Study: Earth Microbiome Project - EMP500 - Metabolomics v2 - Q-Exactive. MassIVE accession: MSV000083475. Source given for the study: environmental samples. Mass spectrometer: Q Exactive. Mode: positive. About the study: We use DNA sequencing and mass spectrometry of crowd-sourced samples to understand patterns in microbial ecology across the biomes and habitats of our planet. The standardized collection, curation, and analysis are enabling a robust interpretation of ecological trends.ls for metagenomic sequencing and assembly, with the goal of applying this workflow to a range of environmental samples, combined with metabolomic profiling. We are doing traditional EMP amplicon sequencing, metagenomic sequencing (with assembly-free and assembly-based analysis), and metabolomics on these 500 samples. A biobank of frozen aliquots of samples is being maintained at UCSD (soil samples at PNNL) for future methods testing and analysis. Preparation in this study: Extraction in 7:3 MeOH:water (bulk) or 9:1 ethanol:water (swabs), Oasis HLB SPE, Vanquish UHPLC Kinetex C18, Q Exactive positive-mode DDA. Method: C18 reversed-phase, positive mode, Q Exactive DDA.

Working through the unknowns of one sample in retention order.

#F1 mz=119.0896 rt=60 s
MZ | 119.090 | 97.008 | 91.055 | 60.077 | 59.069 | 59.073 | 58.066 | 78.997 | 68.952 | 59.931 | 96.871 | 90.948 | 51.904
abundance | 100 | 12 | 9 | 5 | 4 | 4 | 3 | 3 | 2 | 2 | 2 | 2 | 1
Mass differences fit C2H4O2 to 59.069.

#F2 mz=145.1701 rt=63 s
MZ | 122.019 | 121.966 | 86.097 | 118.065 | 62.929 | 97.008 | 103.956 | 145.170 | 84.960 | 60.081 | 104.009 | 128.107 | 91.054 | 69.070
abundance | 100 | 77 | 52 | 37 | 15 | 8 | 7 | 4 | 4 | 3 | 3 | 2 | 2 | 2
The ion is C8H21N2+. Some main peaks are unassigned, so the spectrum may be mixed.

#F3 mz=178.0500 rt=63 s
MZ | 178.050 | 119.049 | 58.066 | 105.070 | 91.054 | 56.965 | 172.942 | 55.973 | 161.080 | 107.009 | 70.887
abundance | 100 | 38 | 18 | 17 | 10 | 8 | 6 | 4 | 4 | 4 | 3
The ion is C9H8NO3+. This scan alone may not settle the call.

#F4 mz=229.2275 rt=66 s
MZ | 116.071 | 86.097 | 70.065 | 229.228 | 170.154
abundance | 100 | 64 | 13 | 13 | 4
The ion is C13H29N2O+. Some main peaks are unassigned, so the spectrum may be mixed.

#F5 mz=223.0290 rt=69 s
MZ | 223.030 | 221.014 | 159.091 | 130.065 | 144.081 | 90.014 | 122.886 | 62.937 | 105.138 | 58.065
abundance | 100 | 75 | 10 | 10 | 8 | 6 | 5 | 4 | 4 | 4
Not annotated.

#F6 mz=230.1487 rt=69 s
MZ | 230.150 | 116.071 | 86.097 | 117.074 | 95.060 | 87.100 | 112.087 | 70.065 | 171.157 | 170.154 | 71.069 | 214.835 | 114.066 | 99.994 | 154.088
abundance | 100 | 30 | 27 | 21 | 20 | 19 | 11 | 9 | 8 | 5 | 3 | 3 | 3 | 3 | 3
By mass alone: 116.071 C5H10NO2+, 114.066 C4H8N3O+, 112.087 C5H10N3+, 95.060 C5H7N2+, 86.097 C5H12N+, 70.065 C4H8N+.

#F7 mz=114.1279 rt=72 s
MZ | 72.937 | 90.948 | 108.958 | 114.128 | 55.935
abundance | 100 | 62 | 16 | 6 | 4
Best ion formula, uncertain: C7H16N+. Some main peaks are unassigned, so the spectrum may be mixed.

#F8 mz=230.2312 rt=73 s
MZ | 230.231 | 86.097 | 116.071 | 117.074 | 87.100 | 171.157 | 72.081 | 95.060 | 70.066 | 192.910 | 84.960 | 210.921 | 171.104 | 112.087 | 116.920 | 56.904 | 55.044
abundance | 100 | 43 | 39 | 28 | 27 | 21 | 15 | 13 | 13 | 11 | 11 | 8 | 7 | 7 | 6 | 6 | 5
The ion is C13H29N2O+. What was isolated is the M+1 isotope of that ion.

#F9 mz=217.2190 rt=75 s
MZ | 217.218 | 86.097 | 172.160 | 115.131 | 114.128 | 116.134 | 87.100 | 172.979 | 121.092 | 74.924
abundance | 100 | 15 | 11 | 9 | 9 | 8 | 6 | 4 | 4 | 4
No annotation.

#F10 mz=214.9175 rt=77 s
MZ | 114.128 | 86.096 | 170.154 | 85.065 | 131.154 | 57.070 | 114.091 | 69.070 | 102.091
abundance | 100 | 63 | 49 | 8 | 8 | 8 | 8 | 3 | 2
No annotation.

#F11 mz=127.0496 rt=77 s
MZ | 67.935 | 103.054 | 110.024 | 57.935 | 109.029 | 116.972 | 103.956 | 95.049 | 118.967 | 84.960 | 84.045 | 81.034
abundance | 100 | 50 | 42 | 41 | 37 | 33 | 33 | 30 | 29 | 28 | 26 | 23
Mass differences fit NH3 to 110.024, HNCO to 84.045. By mass alone: 110.024 C5H4NO2+, 81.034 C5H5O+.

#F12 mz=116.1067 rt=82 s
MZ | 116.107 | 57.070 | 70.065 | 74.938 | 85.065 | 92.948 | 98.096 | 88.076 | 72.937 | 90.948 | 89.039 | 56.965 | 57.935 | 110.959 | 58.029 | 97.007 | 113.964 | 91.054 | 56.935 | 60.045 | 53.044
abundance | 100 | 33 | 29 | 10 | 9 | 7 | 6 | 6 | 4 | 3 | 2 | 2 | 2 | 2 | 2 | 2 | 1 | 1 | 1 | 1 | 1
Best ion formula, uncertain: C6H14NO+.
Peak assignments: 116.107 = C6H14NO+ precursor; 98.096 = C6H12N+ (loss of H2O); 88.076 = C4H10NO+ (loss of C2H4); 85.065 = C5H9O+ (loss of CH5N); 70.065 = C4H8N+ (loss of C2H6O); 58.029 = C2H4NO+ (loss of C4H10); 57.070 = C4H9+ (loss of C2H5NO)

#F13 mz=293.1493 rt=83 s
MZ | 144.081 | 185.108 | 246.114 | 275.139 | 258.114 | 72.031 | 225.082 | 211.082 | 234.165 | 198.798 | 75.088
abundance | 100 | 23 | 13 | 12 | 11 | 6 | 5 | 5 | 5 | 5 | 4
Ion C15H21N2O4+, likely [M+H]+ of C15H20N2O4; structure open.
Structure candidates for C15H20N2O4 [M+H]+, most likely first: 2-[2-(1H-indol-3-yl)ethylamino]oxane-3,4,5-triol, OC1COC(NCCc2c[nH]c3ccccc23)C(O)C1O, p=0.08; OCC(O)C(O)C(O)C1NCCc2c1[nH]c1ccccc21 (in silico), p=0.08; something else, p=0.84
Peak assignments: 275.139 = C15H19N2O3+ (loss of H2O); 246.114 = C14H16NO3+ (loss of CH5NO); 185.108 = C12H13N2+; 144.081 = C10H10N+

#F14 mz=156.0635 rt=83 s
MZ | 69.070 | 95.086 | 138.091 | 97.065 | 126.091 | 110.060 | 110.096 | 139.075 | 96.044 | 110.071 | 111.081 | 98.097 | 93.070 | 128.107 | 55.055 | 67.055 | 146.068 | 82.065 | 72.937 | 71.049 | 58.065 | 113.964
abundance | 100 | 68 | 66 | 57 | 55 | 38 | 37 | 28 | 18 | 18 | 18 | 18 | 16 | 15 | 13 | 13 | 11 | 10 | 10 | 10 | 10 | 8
By mass alone: 110.071 C5H8N3+, 96.044 C5H6NO+, 71.049 C4H7O+, 58.065 C3H8N+, 55.055 C4H7+.

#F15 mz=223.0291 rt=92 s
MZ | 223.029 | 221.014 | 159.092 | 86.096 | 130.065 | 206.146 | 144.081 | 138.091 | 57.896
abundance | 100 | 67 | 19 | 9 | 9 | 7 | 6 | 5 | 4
Unknown.

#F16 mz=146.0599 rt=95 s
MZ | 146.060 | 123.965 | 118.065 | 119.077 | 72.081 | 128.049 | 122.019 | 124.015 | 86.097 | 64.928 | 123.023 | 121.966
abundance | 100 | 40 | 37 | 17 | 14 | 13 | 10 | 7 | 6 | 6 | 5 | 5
Best ion formula, uncertain: C9H8NO+.

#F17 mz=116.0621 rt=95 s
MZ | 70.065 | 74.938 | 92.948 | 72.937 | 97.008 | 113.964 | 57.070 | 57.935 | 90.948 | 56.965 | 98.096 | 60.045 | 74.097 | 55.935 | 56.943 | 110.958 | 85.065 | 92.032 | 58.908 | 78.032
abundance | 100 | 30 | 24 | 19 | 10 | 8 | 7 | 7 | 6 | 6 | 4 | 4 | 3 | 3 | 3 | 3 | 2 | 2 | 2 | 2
Unassigned.

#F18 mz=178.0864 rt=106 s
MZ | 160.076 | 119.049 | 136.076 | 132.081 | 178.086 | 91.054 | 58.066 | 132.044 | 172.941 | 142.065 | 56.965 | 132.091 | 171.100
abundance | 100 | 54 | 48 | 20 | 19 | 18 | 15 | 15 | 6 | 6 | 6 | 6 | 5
The ion is C10H12NO2+. This scan alone may not settle the call.
Structure candidates for C10H11NO2 [M+H]+, most likely first: 5-Hydroxytryptophol, OCCc1c[nH]c2ccc(O)cc12, p=0.10; 2-(1H-indol-3-yl)ethane-1,1-diol, OC(O)Cc1c[nH]c2ccccc12, p=0.04; something else, p=0.86
Peak assignments: 178.086 = C10H12NO2+ precursor; 160.076 = C10H10NO+ (loss of H2O); 142.065 = C10H8N+ (loss of 2 H2O); 136.076 = C8H10NO+ (loss of C2H2O); 132.081 = C9H10N+ (loss of CH2O2); 132.044 = C8H6NO+ (loss of C2H6O); 119.049 = C8H7O+ (loss of C2H5NO); 91.054 = C7H7+ (loss of C3H5NO2); 58.066 = C3H8N+

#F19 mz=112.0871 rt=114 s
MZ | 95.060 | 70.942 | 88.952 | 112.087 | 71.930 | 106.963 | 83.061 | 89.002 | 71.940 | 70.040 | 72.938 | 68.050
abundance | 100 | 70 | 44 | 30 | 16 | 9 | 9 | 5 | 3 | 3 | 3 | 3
The ion is C5H10N3+. May be an in-source fragment.

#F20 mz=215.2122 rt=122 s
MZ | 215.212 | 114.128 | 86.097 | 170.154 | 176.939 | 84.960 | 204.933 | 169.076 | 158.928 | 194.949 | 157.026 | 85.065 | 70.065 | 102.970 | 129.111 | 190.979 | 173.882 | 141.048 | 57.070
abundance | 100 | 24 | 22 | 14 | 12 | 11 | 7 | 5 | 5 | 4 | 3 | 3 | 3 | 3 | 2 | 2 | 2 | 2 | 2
Mass differences fit C2H7N to 170.154. By mass alone: 170.154 C10H20NO+, 114.128 C7H16N+, 86.097 C5H12N+, 85.065 C5H9O+, 70.065 C4H8N+. Formula candidates: C12H27N2O+ 0.34.

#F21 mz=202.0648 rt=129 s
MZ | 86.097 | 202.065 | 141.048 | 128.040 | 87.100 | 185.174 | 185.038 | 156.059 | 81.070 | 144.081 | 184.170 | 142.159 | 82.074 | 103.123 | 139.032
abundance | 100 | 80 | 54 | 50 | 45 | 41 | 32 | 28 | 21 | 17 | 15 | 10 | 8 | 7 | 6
Ion C7H12N3O2S+, likely [M+H]+ of C7H11N3O2S; structure open. This scan alone may not settle the call.
Structure candidates for C7H11N3O2S [M+H]+, most likely first: Ovothiol A, Cn1cnc(S)c1CC(N)C(=O)O, p=0.43; Cn1cnc(CC(N)C(=O)O)c1S, p=0.07; Cn1c(CC(N)C(=O)O)c[nH]c1=S, p=0.04; something else, p=0.46
Peak assignments: 202.065 = C7H12N3O2S+ precursor; 185.038 = C7H9N2O2S+ (loss of NH3); 156.059 = C6H10N3S+ (loss of CH2O2); 141.048 = C6H9N2S+ (loss of CH3NO2); 139.032 = C6H7N2S+ (loss of CH5NO2); 86.097 = C5H12N+; 81.070 = C6H9+

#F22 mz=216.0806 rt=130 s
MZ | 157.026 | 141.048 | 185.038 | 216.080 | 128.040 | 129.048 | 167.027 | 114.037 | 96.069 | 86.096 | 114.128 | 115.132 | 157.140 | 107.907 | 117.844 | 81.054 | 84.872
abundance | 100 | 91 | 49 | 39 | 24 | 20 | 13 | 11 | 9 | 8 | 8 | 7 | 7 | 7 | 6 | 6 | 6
The ion is C8H14N3O2S+. This scan alone may not settle the call.
Peak assignments: 216.080 = C8H14N3O2S+ precursor; 185.038 = C7H9N2O2S+ (loss of CH5N); 167.027 = C7H7N2OS+ (loss of CH7NO); 141.048 = C6H9N2S+ (loss of C2H5NO2); 129.048 = C5H9N2S+ (loss of C3H5NO2); 114.037 = C5H8NS+; 86.096 = C5H12N+
